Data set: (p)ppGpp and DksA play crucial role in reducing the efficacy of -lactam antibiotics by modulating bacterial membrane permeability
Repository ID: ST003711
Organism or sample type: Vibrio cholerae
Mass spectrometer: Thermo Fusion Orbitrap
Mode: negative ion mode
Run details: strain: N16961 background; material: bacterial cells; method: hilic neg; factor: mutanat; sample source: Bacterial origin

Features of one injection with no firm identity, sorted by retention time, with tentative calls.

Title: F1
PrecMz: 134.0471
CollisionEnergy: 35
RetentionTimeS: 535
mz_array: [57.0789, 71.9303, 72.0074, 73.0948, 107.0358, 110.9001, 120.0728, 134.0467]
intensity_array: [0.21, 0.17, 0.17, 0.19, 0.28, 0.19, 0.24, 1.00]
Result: The ion is C5H4N5-. This scan alone may not settle the call.

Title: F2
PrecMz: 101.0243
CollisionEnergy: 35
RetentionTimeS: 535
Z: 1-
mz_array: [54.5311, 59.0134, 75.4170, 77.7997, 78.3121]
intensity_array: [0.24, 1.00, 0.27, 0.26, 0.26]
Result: The ion is C4H5O3-. This scan alone may not settle the call. Much of the strong signal is not assigned to this ion.

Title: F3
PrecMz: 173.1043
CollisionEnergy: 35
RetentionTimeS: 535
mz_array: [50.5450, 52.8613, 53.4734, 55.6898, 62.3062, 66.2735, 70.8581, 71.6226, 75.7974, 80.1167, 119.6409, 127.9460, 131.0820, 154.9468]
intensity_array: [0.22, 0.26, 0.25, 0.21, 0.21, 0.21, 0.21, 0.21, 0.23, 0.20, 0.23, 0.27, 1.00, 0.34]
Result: Ion C6H13N4O2-, likely [M-H]- of C6H14N4O2; structure open. Much of the strong signal is not assigned to this ion.

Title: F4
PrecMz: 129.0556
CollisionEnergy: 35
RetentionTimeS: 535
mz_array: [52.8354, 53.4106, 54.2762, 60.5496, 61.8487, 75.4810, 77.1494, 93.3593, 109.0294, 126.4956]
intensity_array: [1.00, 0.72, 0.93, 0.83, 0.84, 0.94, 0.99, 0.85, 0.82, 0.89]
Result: The ion is C6H9O3-. This scan alone may not settle the call. Much of the strong signal is not assigned to this ion.

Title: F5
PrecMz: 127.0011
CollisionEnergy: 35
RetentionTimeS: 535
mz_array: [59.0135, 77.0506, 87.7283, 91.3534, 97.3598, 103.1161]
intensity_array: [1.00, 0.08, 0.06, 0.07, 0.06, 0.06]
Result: Ion formula probably C3H4NaO4-. Another ion of the same compound would help confirm this.
Peak formulas, by exact mass: 59.0135: C2H3O2-

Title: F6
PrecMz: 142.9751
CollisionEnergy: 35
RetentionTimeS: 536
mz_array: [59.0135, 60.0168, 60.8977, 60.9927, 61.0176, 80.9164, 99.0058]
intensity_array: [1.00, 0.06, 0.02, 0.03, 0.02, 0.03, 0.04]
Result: Ion formula probably C2H4ClO5-. Another ion of the same compound would help confirm this. The spectrum may be mixed.

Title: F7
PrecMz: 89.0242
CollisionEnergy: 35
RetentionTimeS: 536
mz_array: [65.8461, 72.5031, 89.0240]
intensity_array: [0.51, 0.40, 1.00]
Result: Ion formula probably C3H5O3-. This scan alone may not settle the call.

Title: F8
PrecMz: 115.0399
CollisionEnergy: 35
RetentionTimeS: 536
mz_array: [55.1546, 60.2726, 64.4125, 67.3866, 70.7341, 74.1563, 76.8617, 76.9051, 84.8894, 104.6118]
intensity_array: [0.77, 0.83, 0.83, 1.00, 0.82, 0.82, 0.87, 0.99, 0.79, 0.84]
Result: Ion formula probably C5H7O3-. This scan alone may not settle the call. Much of the strong signal is not assigned to this ion. The spectrum may be mixed.
